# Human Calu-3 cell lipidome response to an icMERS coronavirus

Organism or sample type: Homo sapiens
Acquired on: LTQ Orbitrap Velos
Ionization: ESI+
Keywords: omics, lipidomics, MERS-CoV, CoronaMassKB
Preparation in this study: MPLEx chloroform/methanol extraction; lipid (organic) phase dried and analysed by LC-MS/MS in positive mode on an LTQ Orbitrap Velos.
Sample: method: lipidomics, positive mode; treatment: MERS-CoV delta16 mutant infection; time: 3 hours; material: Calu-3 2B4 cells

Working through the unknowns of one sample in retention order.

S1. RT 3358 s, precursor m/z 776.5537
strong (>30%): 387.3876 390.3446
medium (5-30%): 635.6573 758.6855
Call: Tentative composition C45H79NO7P+. This scan alone may not settle the call.

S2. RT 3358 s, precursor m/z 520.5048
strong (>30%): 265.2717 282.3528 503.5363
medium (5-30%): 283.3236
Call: Tentative composition C34H66NO2+. Some main peaks are unassigned, so the spectrum may be mixed.

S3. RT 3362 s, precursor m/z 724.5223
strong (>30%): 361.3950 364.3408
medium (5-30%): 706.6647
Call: Composition C41H75NO7P+; not identified further. This scan alone may not settle the call. Some main peaks are unassigned, so the spectrum may be mixed.

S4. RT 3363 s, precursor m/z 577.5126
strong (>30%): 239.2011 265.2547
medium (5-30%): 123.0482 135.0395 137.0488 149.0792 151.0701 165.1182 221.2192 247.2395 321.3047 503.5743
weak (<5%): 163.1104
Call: Tentative composition C37H69O4+. This scan alone may not settle the call.

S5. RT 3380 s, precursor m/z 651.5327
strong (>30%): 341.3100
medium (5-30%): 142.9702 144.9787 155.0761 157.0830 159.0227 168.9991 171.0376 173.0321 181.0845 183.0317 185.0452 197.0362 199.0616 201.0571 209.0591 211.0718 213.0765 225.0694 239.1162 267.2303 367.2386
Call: Composition C43H71O4+; not identified further. This scan alone may not settle the call. Some main peaks are unassigned, so the spectrum may be mixed.

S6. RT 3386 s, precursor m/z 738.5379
strong (>30%): 378.3345 [C24H44NO2+]
medium (5-30%): 361.3514 720.6705
Call: Composition C42H77NO7P+; not identified further. Likely class: Glycerophospholipids. This scan alone may not settle the call.

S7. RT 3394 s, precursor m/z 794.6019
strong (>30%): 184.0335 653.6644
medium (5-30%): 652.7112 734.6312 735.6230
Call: Tentative composition C46H85NO7P+. This scan alone may not settle the call. Some main peaks are unassigned, so the spectrum may be mixed.

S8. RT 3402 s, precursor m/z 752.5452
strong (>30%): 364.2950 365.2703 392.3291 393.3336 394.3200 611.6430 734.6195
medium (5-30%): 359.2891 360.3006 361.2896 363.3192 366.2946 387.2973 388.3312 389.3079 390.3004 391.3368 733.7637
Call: Tentative composition C43H77NO7P+. The selected precursor is its M+2 isotope peak.

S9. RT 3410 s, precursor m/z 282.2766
strong (>30%): 247.2415 [C18H31+ (loss of H2O + NH3)] 265.2522 [C18H33O+ (loss of NH3)] 282.2784 [precursor]
medium (5-30%): 95.0851 [C7H11+ (loss of C11H25NO)] 97.1007 [C7H13+ (loss of C11H23NO)] 100.0753 [C5H10NO+ (loss of C13H26)] 109.1009 [C8H13+ (loss of C10H23NO)] 111.0801 [C7H11O+ (loss of C11H25N)] 111.1165 [C8H15+ (loss of C10H21NO)] 114.0910 [C6H12NO+ (loss of C12H24)] 121.1009 [C9H13+ (loss of C9H23NO)] 123.1166 [C9H15+ (loss of C9H21NO)] 125.0958 [C8H13O+ (loss of C10H23N)] 128.1068 [C7H14NO+ (loss of C11H22)] 135.1166 [C10H15+ (loss of C8H21NO)] 139.1116 [C9H15O+ (loss of C9H21N)] 142.1224 [C8H16NO+ (loss of C10H20)] 149.1322 [C11H17+ (loss of C7H19NO)] 156.1380 [C9H18NO+ (loss of C9H18)] 163.1479 177.1633
weak (<5%): 191.1791
Call: A weak lead: FA 18:1 amide, C18H35NO, [M+H]+.

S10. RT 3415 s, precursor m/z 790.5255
strong (>30%): 164.0080 [C2H8NNaO4P+] 649.5150
medium (5-30%): 120.9658 184.0729 341.3040 [C21H41O3+] 463.2212 [C23H37NaO6P+] 605.5491 627.5330 650.5198 747.4916 [C41H73NaO8P+ (loss of C2H5N)]
weak (<5%): 185.0765 186.0773
Call: Ion C43H78NNaO8P+, likely [M+Na]+ of C43H78NO8P; structure open. Likely class: Glycerophospholipids.

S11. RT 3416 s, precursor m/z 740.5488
strong (>30%): 146.9815 [C2H5NaO4P+] 279.2676 [C19H35O+] 681.4811 [C37H71NaO7P+ (loss of C3H9N)]
medium (5-30%): 95.0851 [C7H11+] 109.1008 [C8H13+] 121.1009 [C9H13+] 135.1165 [C10H15+] 361.2730 [C23H37O3+] 362.2762 363.2795 379.2797 [C21H40NaO4+] 535.5073 [C35H67O3+] 557.4892 740.5545 [precursor]
weak (<5%): 93.0694 [C7H9+] 97.0643 [C6H9O+] 107.0851 [C8H11+] 378.2758
Call: Ion C40H80NNaO7P+, likely [M+Na]+ of C40H80NO7P; structure open. Likely class: Glycerophospholipids.

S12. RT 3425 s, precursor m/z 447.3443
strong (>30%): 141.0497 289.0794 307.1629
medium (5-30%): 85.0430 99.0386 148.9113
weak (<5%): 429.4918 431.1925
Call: Tentative composition C28H47O4+. This scan alone may not settle the call. Some main peaks are unassigned, so the spectrum may be mixed.

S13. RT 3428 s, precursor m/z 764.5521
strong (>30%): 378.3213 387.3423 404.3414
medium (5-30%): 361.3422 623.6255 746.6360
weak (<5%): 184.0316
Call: Composition C44H79NO7P+; not identified further. This scan alone may not settle the call.

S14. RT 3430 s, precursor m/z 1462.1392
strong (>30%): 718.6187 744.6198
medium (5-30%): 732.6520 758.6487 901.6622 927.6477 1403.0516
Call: Tentative composition C80H164N2NaO14P2+. This ion alone may not settle the call. Some main peaks are unassigned, so the spectrum may be mixed.

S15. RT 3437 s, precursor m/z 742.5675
strong (>30%): 537.5220 [C35H69O3+] 683.4964 [C37H73NaO7P+ (loss of C3H9N)]
medium (5-30%): 146.9814 [C2H5NaO4P+] 559.5045 742.5699 [precursor]
weak (<5%): 184.0727
Call: Ion C40H82NNaO7P+, likely [M+Na]+ of C40H82NO7P; structure open. Likely class: Glycerophospholipids.
